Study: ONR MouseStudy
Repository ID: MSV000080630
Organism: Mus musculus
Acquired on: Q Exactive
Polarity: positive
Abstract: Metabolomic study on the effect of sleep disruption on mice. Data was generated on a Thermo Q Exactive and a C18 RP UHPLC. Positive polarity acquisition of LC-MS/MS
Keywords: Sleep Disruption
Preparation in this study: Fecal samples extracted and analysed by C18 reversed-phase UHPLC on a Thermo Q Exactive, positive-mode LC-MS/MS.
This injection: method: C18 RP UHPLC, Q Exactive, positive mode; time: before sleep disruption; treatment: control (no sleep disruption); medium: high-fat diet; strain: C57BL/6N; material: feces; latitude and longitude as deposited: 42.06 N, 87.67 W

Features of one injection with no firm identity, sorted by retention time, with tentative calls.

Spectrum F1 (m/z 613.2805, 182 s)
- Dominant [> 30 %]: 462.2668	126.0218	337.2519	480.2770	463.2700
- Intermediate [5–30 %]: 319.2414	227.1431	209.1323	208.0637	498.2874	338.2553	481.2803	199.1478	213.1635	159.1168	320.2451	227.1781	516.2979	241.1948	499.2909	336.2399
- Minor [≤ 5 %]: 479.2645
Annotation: [M+NH4]+ of C26H45NO10S2; a weak lead is 3-Sulfocholyltaurine, CC(CCC(=O)NCCS(=O)(=O)O)C1CCC2C3C(O)CC4CC(OS(=O)(=O)O)CCC4(C)C3CC(O)C12C or something close to it. Confidence 0.52.
Ranked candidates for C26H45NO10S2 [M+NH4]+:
- 3-Sulfocholyltaurine, CC(CCC(=O)NCCS(=O)(=O)O)C1CCC2C3C(O)CC4CC(OS(=O)(=O)O)CCC4(C)C3CC(O)C12C: 0.28
- CC(CCC(=O)NCCS(=O)(=O)O)C1CCC2C3C(OS(=O)(=O)O)CC4CC(O)CCC4(C)C3CC(O)C12C: 0.14
- CC(CCC(=O)NCCS(=O)(=O)O)C1CCC2C3C(O)CC4CC(O)CCC4(C)C3CC(OS(=O)(=O)O)C12C (in silico): 0.03
- something else: 0.55
Fragment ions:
- 126.0218 = C2H8NO3S+
- 159.1168 = C12H15+
- 199.1478 = C15H19+
- 208.0637 = C7H14NO4S+
- 213.1635 = C16H21+
- 227.1431 = C16H19O+
- 227.1781 = C17H23+
- 241.1948 = C18H25+
- 479.2645 = C23H43O8S+ (loss of C3H6N2O2S)
- 516.2979 = C26H46NO7S+ (loss of H3NO3S)

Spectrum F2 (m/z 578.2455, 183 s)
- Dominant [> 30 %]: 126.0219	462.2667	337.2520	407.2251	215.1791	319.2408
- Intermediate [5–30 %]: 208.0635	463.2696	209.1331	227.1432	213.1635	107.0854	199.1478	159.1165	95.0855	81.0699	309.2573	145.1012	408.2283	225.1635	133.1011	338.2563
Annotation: [M+H-H2O]+ of C26H45NO10S2; a weak lead is 3-Sulfocholyltaurine, CC(CCC(=O)NCCS(=O)(=O)O)C1CCC2C3C(O)CC4CC(OS(=O)(=O)O)CCC4(C)C3CC(O)C12C or something close to it. Confidence 0.52.
Ranked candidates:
- 3-Sulfocholyltaurine, CC(CCC(=O)NCCS(=O)(=O)O)C1CCC2C3C(O)CC4CC(OS(=O)(=O)O)CCC4(C)C3CC(O)C12C as [M+H-H2O]+: 0.20
- CC(CCC(=O)NCCS(=O)(=O)O)C1CCC2C3C(OS(=O)(=O)O)CC4CC(O)CCC4(C)C3CC(O)C12C as [M+H-H2O]+: 0.07
- CC(CCC(=O)NCCS(=O)(=O)O)C1CCC2C3C(O)C=C4CC(OS(=O)(=O)O)CCC4(C)C3CCC12C as [M+H]+: 0.06
- something else: 0.67
Fragment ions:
- 81.0699 = C6H9+
- 95.0855 = C7H11+
- 107.0854 = C8H11+
- 126.0219 = C2H8NO3S+
- 133.1011 = C10H13+
- 145.1012 = C11H13+
- 159.1165 = C12H15+
- 199.1478 = C15H19+
- 208.0635 = C7H14NO4S+
- 209.1331 = C16H17+
- 213.1635 = C16H21+
- 215.1791 = C16H23+
- 225.1635 = C17H21+
- 227.1432 = C16H19O+
- 309.2573 = C23H33+
- 319.2408 = C24H31+
- 337.2520 = C24H33O+
- 407.2251 = C23H35O4S+ (loss of C3H9NO5S)

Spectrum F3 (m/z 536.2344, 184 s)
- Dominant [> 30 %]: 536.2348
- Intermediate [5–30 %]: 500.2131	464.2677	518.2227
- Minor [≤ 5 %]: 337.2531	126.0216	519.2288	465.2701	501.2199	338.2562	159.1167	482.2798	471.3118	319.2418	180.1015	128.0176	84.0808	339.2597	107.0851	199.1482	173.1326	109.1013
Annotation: Candidate ion formulas, none certain: C28H39KN3O3S+ (84% of fragment height). Top candidate: [M+K]+ of C28H39N3O3S. Under C28H39KN3O3S+: peaks explained: 518.2227 C28H37KN3O2S+, 500.2131 C28H35KN3OS+, 464.2677 C26H39KN3O2+, 199.1482 C15H19+, 180.1015 C10H14NO2+, 173.1326 C13H17+, 159.1167 C12H15+, 126.0216 C2H8NO3S+, 109.1013 C8H13+, 107.0851 C8H11+, 84.0808 C5H10N+. Mass differences fit H2O to 518.2227, 2 H2O to 500.2131.

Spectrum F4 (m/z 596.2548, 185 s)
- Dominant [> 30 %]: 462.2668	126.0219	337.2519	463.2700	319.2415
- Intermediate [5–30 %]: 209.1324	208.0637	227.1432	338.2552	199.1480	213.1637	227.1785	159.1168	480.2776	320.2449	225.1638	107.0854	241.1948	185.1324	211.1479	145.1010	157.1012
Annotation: [M+H]+ of C26H45NO10S2; a weak lead is 3-Sulfocholyltaurine, CC(CCC(=O)NCCS(=O)(=O)O)C1CCC2C3C(O)CC4CC(OS(=O)(=O)O)CCC4(C)C3CC(O)C12C or something close to it. Confidence 0.52.
Ranked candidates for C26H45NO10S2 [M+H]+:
- 3-Sulfocholyltaurine, CC(CCC(=O)NCCS(=O)(=O)O)C1CCC2C3C(O)CC4CC(OS(=O)(=O)O)CCC4(C)C3CC(O)C12C: 0.40
- CC(CCC(=O)NCCS(=O)(=O)O)C1CCC2C3C(OS(=O)(=O)O)CC4CC(O)CCC4(C)C3CC(O)C12C: 0.13
- CC(CCC(=O)NCCS(=O)(=O)O)C1CCC2C3C(OS(=O)(=O)O)C(O)C4CC(O)CCC4(C)C3CCC12C: 0.06
- something else: 0.41
Fragment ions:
- 107.0854 = C8H11+
- 126.0219 = C2H8NO3S+
- 145.1010 = C11H13+
- 157.1012 = C12H13+
- 159.1168 = C12H15+
- 185.1324 = C14H17+
- 199.1480 = C15H19+
- 208.0637 = C7H14NO4S+
- 209.1324 = C16H17+
- 211.1479 = C16H19+
- 213.1637 = C16H21+
- 225.1638 = C17H21+
- 227.1432 = C16H19O+
- 227.1785 = C17H23+
- 241.1948 = C18H25+
- 319.2415 = C24H31+
- 337.2519 = C24H33O+
- 480.2776 = C22H42NO10+ (loss of C4H4S2)

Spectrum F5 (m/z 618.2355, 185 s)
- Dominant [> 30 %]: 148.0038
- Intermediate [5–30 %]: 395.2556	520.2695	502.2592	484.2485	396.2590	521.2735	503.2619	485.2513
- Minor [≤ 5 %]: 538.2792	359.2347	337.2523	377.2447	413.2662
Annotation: [M+Na]+ of C26H45NO10S2; a weak lead is 3-Sulfocholyltaurine, CC(CCC(=O)NCCS(=O)(=O)O)C1CCC2C3C(O)CC4CC(OS(=O)(=O)O)CCC4(C)C3CC(O)C12C or something close to it. Confidence 0.52.
Ranked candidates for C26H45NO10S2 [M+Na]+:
- 3-Sulfocholyltaurine, CC(CCC(=O)NCCS(=O)(=O)O)C1CCC2C3C(O)CC4CC(OS(=O)(=O)O)CCC4(C)C3CC(O)C12C: 0.14
- CC(CCC(=O)NCCS(=O)(=O)O)C1CCC2C3C(OS(=O)(=O)O)CC4CC(O)CCC4(C)C3CC(O)C12C: 0.09
- CC(CCC(=O)NCCS(=O)(=O)O)C1CCC2C3C(OS(=O)(=O)O)C(O)C4CC(O)CCC4(C)C3CCC12C: 0.07
- something else: 0.70
Fragment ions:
- 520.2695 = C26H43NNaO6S+ (loss of H2O4S)
- 538.2792 = C26H45NNaO7S+ (loss of SO3)

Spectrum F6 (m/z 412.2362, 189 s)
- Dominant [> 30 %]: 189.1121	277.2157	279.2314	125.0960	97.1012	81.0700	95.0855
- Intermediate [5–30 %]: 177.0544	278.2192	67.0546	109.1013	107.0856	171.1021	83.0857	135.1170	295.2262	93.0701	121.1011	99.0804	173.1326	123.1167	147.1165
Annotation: Tentative composition C18H38NO7S+. Confidence 0.72.
Fragment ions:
- 67.0546 = C5H7+
- 81.0700 = C6H9+
- 83.0857 = C6H11+
- 93.0701 = C7H9+
- 95.0855 = C7H11+
- 97.1012 = C7H13+
- 99.0804 = C6H11O+
- 107.0856 = C8H11+
- 109.1013 = C8H13+
- 121.1011 = C9H13+
- 123.1167 = C9H15+
- 125.0960 = C8H13O+
- 135.1170 = C10H15+
- 147.1165 = C11H15+
- 171.1021 = C9H15O3+
- 173.1326 = C13H17+
- 177.0544 = C10H9O3+
- 189.1121 = C9H17O4+

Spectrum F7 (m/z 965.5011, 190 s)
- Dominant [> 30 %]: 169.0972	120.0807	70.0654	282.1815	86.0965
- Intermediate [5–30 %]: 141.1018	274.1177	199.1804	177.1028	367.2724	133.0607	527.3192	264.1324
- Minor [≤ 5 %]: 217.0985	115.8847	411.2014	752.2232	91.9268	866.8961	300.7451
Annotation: Fragments with one fitting formula: 120.0807 C8H10N+, 86.0965 C5H12N+, 70.0654 C4H8N+.

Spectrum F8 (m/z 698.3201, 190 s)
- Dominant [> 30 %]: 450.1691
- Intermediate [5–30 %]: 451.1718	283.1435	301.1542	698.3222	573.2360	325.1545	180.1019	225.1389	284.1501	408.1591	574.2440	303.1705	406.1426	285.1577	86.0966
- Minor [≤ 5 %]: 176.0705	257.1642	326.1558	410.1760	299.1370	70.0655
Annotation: C35H48N5O8S+; most likely C35H47N5O8S as [M+H]+. No structure assigned. Confidence 0.85.
Fragment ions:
- 86.0966 = C5H12N+
- 176.0705 = C10H10NO2+
- 180.1019 = C10H14NO2+
- 285.1577 = C9H25N4O4S+
- 303.1705 = C17H23N2O3+
- 406.1426 = C19H24N3O5S+
- 408.1591 = C19H26N3O5S+
- 450.1691 = C21H28N3O6S+
- 573.2360 = C28H37N4O7S+ (loss of C7H11NO)
- 698.3222 = C35H48N5O8S+ precursor

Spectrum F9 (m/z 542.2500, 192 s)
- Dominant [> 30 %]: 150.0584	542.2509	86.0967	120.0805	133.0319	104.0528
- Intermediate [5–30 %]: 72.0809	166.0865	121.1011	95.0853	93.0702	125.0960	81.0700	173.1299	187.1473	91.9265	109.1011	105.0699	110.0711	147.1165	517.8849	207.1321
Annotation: Fragments with one fitting formula: 147.1165 C11H15+, 121.1011 C9H13+, 120.0805 C8H10N+, 110.0711 C5H8N3+, 109.1011 C8H13+, 105.0699 C8H9+, 95.0853 C7H11+, 93.0702 C7H9+, 86.0967 C5H12N+, 81.0700 C6H9+, 72.0809 C4H10N+.

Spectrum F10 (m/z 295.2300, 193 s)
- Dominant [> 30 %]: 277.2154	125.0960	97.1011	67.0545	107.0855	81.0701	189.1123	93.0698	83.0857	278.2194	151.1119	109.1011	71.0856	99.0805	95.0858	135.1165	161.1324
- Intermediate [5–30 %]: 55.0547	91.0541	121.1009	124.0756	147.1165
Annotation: Fragments with one fitting formula: 95.0858 C7H11+, 93.0698 C7H9+, 91.0541 C7H7+, 83.0857 C6H11+, 81.0701 C6H9+, 71.0856 C5H11+, 67.0545 C5H7+, 55.0547 C4H7+.

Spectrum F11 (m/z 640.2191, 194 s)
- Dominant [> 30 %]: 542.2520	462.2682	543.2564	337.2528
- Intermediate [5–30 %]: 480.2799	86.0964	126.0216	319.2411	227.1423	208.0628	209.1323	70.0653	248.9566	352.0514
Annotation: Fragments with one fitting formula: 86.0964 C5H12N+, 70.0653 C4H8N+.

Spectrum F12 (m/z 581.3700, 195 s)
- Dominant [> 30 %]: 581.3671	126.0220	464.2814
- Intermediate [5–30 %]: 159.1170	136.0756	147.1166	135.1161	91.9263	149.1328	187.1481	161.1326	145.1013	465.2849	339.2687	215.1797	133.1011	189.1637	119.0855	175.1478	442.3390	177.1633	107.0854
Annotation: Fragments with one fitting formula: 161.1326 C12H17+, 159.1170 C12H15+, 149.1328 C11H17+, 147.1166 C11H15+, 145.1013 C11H13+, 135.1161 C10H15+, 133.1011 C10H13+, 119.0855 C9H11+, 107.0854 C8H11+.

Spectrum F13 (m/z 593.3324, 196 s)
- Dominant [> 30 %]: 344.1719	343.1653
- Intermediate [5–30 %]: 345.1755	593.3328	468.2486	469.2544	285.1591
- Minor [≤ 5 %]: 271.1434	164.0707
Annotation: C33H45N4O6+; most likely C33H44N4O6 as [M+H]+. No structure assigned. Likely class: Tetrapyrroles and derivatives. Confidence 0.74.
Ranked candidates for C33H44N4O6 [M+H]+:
- CCC1=C(C)C(Cc2[nH]c(C=C3N=C(CC4NC(=O)C(C)C4CC)C(C)=C3CCC(=O)O)c(CCC(=O)O)c2C)NC1=O (in silico): 0.16
- something else: 0.84
Fragment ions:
- 285.1591 = C17H21N2O2+
- 343.1653 = C19H23N2O4+
- 344.1719 = C19H24N2O4+•
- 468.2486 = C26H34N3O5+ (loss of C7H11NO)
- 593.3328 = C33H45N4O6+ precursor

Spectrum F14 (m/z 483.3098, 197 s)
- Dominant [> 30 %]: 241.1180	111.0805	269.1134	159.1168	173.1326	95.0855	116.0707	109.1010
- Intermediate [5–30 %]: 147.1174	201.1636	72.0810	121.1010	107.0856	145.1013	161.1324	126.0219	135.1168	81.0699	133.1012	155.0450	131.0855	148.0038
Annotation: Tentative composition C30H43O5+. Another ion of the same compound would help confirm this. Confidence 0.60.
Fragment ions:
- 81.0699 = C6H9+
- 95.0855 = C7H11+
- 107.0856 = C8H11+
- 109.1010 = C8H13+
- 111.0805 = C7H11O+
- 121.1010 = C9H13+
- 131.0855 = C10H11+
- 133.1012 = C10H13+
- 135.1168 = C10H15+
- 145.1013 = C11H13+
- 147.1174 = C11H15+
- 159.1168 = C12H15+
- 161.1324 = C12H17+
- 173.1326 = C13H17+
- 201.1636 = C15H21+

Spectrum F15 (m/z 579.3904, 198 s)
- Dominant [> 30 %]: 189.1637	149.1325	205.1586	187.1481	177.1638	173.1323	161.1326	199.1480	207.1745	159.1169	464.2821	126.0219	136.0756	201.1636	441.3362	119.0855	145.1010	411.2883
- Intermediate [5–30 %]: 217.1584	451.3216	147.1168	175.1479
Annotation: Fragments with one fitting formula: 173.1323 C13H17+, 161.1326 C12H17+, 159.1169 C12H15+, 149.1325 C11H17+, 147.1168 C11H15+, 145.1010 C11H13+, 119.0855 C9H11+.

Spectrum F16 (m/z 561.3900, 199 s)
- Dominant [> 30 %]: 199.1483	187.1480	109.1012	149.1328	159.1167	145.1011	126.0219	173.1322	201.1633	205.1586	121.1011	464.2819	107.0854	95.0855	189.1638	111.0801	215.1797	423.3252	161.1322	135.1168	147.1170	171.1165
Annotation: Candidate ion formulas, none certain: C32H53N2O6+ (95% of fragment height). Fragments with one fitting formula: 173.1322 C13H17+, 171.1165 C13H15+, 161.1322 C12H17+, 159.1167 C12H15+, 149.1328 C11H17+, 147.1170 C11H15+, 145.1011 C11H13+, 135.1168 C10H15+, 121.1011 C9H13+, 109.1012 C8H13+, 107.0854 C8H11+, 95.0855 C7H11+.

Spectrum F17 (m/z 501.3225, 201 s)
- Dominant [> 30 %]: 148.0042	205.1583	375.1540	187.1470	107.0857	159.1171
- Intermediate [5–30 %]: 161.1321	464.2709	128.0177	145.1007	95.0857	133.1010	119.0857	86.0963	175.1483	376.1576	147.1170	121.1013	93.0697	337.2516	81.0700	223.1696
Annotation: Fragments with one fitting formula: 161.1321 C12H17+, 159.1171 C12H15+, 147.1170 C11H15+, 145.1007 C11H13+, 133.1010 C10H13+, 121.1013 C9H13+, 119.0857 C9H11+, 107.0857 C8H11+, 95.0857 C7H11+, 93.0697 C7H9+, 86.0963 C5H12N+, 81.0700 C6H9+.

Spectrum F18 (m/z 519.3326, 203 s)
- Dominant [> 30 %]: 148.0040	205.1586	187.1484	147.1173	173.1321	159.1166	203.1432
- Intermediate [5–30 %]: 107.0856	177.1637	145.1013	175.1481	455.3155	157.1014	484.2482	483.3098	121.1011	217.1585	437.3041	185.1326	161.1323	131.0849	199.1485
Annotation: Tentative composition C30H47O7+. Confidence 0.61.
Fragment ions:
- 107.0856 = C8H11+
- 121.1011 = C9H13+
- 131.0849 = C10H11+
- 145.1013 = C11H13+
- 147.1173 = C11H15+
- 157.1014 = C12H13+
- 159.1166 = C12H15+
- 161.1323 = C12H17+
- 173.1321 = C13H17+
- 175.1481 = C13H19+
- 177.1637 = C13H21+
- 185.1326 = C14H17+
- 187.1484 = C14H19+
- 199.1485 = C15H19+
- 203.1432 = C14H19O+
- 205.1586 = C14H21O+
- 217.1585 = C15H21O+
- 437.3041 = C29H41O3+ (loss of CH6O4)
- 455.3155 = C29H43O4+ (loss of CH2O2 + H2O)
- 483.3098 = C30H43O5+ (loss of 2 H2O)

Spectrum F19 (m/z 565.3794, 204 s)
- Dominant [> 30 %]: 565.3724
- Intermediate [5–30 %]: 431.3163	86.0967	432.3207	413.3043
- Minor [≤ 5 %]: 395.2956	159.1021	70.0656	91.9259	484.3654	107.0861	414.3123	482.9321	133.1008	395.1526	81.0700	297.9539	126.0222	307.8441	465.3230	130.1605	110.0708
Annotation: Fragments with one fitting formula: 159.1021 C8H15O3+, 133.1008 C10H13+, 110.0708 C5H8N3+, 107.0861 C8H11+, 86.0967 C5H12N+, 81.0700 C6H9+, 70.0656 C4H8N+.

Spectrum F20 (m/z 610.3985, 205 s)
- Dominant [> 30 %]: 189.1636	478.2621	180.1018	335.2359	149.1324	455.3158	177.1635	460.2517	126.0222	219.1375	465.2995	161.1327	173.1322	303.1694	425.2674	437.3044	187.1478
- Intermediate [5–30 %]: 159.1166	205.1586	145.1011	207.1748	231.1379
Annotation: Fragments with one fitting formula: 173.1322 C13H17+, 161.1327 C12H17+, 159.1166 C12H15+, 149.1324 C11H17+, 145.1011 C11H13+.

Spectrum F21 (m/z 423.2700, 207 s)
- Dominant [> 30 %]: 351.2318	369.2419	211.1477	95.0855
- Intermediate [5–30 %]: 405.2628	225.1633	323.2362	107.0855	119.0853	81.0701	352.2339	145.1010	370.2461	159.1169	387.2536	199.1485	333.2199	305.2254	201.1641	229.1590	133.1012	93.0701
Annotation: Fragments with one fitting formula: 159.1169 C12H15+, 145.1010 C11H13+, 133.1012 C10H13+, 119.0853 C9H11+, 107.0855 C8H11+, 95.0855 C7H11+, 93.0701 C7H9+, 81.0701 C6H9+.

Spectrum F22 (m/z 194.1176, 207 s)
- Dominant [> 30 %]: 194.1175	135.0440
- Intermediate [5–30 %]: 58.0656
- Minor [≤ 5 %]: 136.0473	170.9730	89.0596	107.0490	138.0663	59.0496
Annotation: C11H16NO2+; most likely C11H16NO2 as [M]+. No structure assigned. Confidence 0.86.
Ranked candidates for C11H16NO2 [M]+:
- (4-carboxyphenyl)methyl-trimethylazanium, C[N+](C)(C)Cc1ccc(C(=O)O)cc1: 0.56
- (3-carboxyphenyl)methyl-trimethylazanium, C[N+](C)(C)Cc1cccc(C(=O)O)c1: 0.06
- something else: 0.38
Fragment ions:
- 58.0656 = C3H8N+ (loss of C8H8O2)
- 135.0440 = C8H7O2+ (loss of C3H9N)
- 194.1175 = C11H16NO2+ precursor
